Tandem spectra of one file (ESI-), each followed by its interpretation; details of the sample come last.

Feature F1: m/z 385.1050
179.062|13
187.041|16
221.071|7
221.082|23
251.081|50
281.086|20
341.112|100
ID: Precursor loses CO2 to 341.112. Tentative formulas, best first: C20H21N2O2S2- 0.20. Elutes at 282 s. Collision energy 30.

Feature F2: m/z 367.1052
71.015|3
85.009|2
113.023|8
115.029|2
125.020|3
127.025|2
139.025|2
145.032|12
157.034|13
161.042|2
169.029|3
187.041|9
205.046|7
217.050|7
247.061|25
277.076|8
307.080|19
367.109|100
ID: Precursor loses C6H12O6 to 187.041. Fragments with one fitting formula: 71.015 C3H3O2-. Elutes at 283 s. Collision energy 30.

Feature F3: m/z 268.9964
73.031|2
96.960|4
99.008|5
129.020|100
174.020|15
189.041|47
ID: Ion C7H9O9S-, likely [M-H]- of C7H10O9S; structure open. Confidence 0.74. Elutes at 284 s. Collision energy 30.
Chance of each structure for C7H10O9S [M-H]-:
COC1=C(OS(=O)(=O)O)C(=O)OC1C(O)CO (in silico) 13%
COC1=C(OS(=O)(=O)O)C(C(O)CO)OC1=O (in silico) 8%
not listed 79%
Annotated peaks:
99.008: C4H3O3- loss of C3H6O6S
129.020: C5H5O4- loss of C2H4O5S
189.041: C7H9O6- loss of SO3

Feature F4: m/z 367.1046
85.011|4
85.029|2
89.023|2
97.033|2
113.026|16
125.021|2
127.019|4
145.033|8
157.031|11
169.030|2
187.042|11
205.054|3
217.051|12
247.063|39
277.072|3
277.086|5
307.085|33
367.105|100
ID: Precursor loses C2H4O2 to 307.085, C6H12O6 to 187.042. Fragments with one fitting formula: 113.026 C5H5O3-, 89.023 C3H5O3-. Often a marker: 113.026 (hexuronic acid or hexose fragment); isomers are possible. Elutes at 285 s. Collision energy 30.

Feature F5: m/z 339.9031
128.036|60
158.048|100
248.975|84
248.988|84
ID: Reads as inorganic or metal-containing ion. This scan alone may not settle the call. Confidence 0.73. The spectrum may be mixed. Elutes at 288 s. Collision energy 30.

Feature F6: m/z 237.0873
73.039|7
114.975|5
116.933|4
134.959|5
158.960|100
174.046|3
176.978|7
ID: Ion formula probably C11H13N2O4-. Some main peaks are unassigned, so the spectrum may be mixed. The spectrum may be mixed. Elutes at 288 s. Collision energy 30.

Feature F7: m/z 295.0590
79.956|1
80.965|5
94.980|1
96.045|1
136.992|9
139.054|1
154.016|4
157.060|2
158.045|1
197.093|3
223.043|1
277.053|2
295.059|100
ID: Ion formula probably C9H15N2O7S-. Confidence 0.50. Elutes at 290 s. Collision energy 30.
Annotated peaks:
80.965: HO3S-
94.980: CH3O3S-
96.045: C5H6NO- loss of C4H9NO6S
136.992: C3H5O4S- loss of C6H10N2O3
139.054: C3H11N2O2S- loss of C6H4O5
154.016: C3H8NO4S- loss of C6H7NO3
158.045: C6H8NO4- loss of C3H7NO3S
197.093: C9H13N2O3- loss of H2O4S
295.059: C9H15N2O7S- precursor

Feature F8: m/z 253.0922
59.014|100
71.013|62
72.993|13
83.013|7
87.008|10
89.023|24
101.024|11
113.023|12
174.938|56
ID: Ion C9H17O8-, likely [M-H]- of C9H18O8; structure open. Confidence 0.71. Elutes at 290 s. Collision energy 30.
Chance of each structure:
2-(alpha-galactosyl)glycerol, OCC(CO)OC1OC(CO)C(O)C(O)C1O as [M-H]- 25%
OCC(O)COC1OC(CO)C(O)C(O)C1O as [M-H]- 16%
Eleutheroside C, CCOC1OC(CO)C(O)C(O)C1O as [M+HCOO]- 3%
not listed 56%
Annotated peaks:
59.014: C2H3O2- loss of C7H14O6
71.013: C3H3O2- loss of C6H14O6
72.993: C2HO3- loss of C7H16O5
83.013: C4H3O2- loss of C5H14O6
87.008: C3H3O3- loss of C6H14O5
89.023: C3H5O3- loss of C6H12O5
101.024: C4H5O3- loss of C5H12O5
113.023: C5H5O3- loss of C4H12O5

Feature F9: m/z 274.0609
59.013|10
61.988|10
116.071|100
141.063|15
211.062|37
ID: Fragments with one fitting formula: 116.071 C5H10NO2-, 59.013 C2H3O2-. Elutes at 292 s. Collision energy 30.

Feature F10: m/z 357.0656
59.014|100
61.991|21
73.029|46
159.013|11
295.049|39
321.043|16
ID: Precursor loses 2 H2O to 321.043. Tentative formulas, best first: C15H17O8S- 0.62; C11H17O13- 0.32. Under C15H17O8S-: main product ions: 321.043 C15H13O6S-, 73.029 C3H5O2-, 59.014 C2H3O2-. Elutes at 292 s. Collision energy 30.

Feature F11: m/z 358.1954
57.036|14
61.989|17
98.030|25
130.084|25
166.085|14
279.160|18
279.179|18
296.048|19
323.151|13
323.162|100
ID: Composition C16H28N3O6-; not identified further. This scan alone may not settle the call. Confidence 0.95. Elutes at 295 s. Collision energy 30.
Annotated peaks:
57.036: C3H5O-
323.162: C16H23N2O5- loss of H2O + NH3

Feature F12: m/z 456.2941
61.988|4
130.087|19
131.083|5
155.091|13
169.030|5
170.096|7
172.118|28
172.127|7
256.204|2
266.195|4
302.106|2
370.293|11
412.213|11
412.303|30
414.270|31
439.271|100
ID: Precursor loses CO2 to 412.303, C3H2O3 to 370.293. Elutes at 298 s. Collision energy 30.

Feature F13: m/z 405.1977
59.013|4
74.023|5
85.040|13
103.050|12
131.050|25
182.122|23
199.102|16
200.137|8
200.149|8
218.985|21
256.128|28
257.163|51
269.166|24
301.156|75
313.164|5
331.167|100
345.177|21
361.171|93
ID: Ion formula probably C16H29N4O8-. This ion alone may not settle the call. Elutes at 300 s. Collision energy 30.

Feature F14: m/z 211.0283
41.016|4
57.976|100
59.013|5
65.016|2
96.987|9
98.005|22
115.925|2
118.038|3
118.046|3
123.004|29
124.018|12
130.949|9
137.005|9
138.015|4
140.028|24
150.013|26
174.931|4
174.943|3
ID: Ion C7H7N4O2S-, likely [M-H]- of C7H8N4O2S; structure open. Confidence 0.86. Elutes at 301 s. Collision energy 30.
Annotated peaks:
57.976: CNS- loss of C6H7N3O2
59.013: C2H3O2- loss of C5H4N4S
96.987: C3HN2S- loss of C4H6N2O2
98.005: C4H4NS- loss of C3H3N3O2
140.028: C5H6N3S- loss of C2HNO2
150.013: C6H4N3S- loss of CH3NO2

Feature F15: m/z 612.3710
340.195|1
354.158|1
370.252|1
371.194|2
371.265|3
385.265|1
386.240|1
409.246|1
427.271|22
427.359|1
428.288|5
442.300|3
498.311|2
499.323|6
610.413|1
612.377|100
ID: Tentative formulas, best first: C32H55NO8P- 0.18. Elutes at 302 s. Collision energy 30.

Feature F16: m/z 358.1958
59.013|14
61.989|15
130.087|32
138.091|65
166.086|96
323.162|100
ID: Composition C16H28N3O6-; not identified further. This scan alone may not settle the call. Confidence 0.93. Elutes at 302 s. Collision energy 30.
Annotated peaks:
59.013: C2H3O2-
130.087: C6H12NO2-
138.091: C8H12NO-
166.086: C9H12NO2- loss of C7H16N2O4
323.162: C16H23N2O5- loss of H2O + NH3

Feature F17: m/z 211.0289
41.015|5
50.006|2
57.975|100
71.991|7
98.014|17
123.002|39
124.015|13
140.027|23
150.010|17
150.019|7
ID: Ion C7H7N4O2S-, likely [M-H]- of C7H8N4O2S; structure open. Confidence 0.83. Elutes at 304 s. Collision energy 30.
Annotated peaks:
57.975: CNS- loss of C6H7N3O2
71.991: C2H2NS- loss of C5H5N3O2
123.002: C5H3N2S- loss of C2H4N2O2
124.015: C4H2N3O2- loss of C3H5NS

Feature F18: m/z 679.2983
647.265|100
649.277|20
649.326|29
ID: Ion formula probably C40H43N2O8-. This scan alone may not settle the call. Elutes at 305 s. Collision energy 30.

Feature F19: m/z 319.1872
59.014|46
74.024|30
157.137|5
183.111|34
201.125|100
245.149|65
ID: Tentative formulas, best first: C14H27N2O6- 0.56. Top candidate: [M-H]- of C14H28N2O6. Under C14H27N2O6-: peaks explained: 245.149 C11H21N2O4-, 201.125 C9H17N2O3-, 74.024 C2H4NO2-, 59.014 C2H3O2-. Elutes at 308 s. Collision energy 30.

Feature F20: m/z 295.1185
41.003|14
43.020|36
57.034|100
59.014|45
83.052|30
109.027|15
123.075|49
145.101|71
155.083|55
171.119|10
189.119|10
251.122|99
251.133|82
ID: Ion formula probably C15H19O6-. This scan alone may not settle the call. Some main peaks are unassigned, so the spectrum may be mixed. Elutes at 310 s. Collision energy 30.

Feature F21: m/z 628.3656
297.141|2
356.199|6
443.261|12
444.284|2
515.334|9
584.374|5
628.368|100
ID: Precursor loses CO2 to 584.374. Tentative formulas, best first: C32H55NO9P- 0.16. Elutes at 310 s. Collision energy 30.

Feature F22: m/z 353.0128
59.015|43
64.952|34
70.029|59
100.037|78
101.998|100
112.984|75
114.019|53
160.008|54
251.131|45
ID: Ion C10H13N2O8S2-, likely [M-H]- of C10H14N2O8S2; structure open. This scan alone may not settle the call. Confidence 0.89. Elutes at 312 s. Collision energy 30.
Annotated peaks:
59.015: C2H3O2-
64.952: HS2-
70.029: C3H4NO-
114.019: C4H4NO3-

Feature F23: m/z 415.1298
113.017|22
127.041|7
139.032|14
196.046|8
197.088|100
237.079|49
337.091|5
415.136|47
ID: Tentative formulas, best first: C16H23N4O7S- 0.34. Elutes at 312 s. Collision energy 30.

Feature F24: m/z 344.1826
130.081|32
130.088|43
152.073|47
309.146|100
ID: Ion formula probably C15H26N3O6-. Confidence 0.51. Elutes at 315 s. Collision energy 30.
Chance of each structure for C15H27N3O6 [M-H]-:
Asp-Val-Ile, CCC(C)C(NC(=O)C(NC(=O)C(N)CC(=O)O)C(C)C)C(=O)O 30%
Asp-Val-Leu, CC(C)CC(NC(=O)C(NC(=O)C(N)CC(=O)O)C(C)C)C(=O)O 3%
not listed 67%
Annotated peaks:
130.088: C6H12NO2-
152.073: C8H10NO2- loss of C7H16N2O4
309.146: C15H21N2O5- loss of H2O + NH3

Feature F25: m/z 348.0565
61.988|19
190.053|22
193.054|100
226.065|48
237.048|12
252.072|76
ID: Tentative formulas, best first: C13H18NO6S2- 0.43. Elutes at 317 s. Collision energy 30.

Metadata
MS platform: ABI Sciex 6600 TripleTOF
Preparation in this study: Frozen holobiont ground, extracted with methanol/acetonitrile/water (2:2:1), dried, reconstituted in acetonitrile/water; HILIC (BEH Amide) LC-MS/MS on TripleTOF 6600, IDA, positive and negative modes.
Sample: method: HILIC, negative mode; run type: pooled QC; chromatography: HILIC; ACQUITY UPLC BEH Amide (100 x 2.1mm,1.7um); material: Holobiont; sample source: holobiont
Dataset: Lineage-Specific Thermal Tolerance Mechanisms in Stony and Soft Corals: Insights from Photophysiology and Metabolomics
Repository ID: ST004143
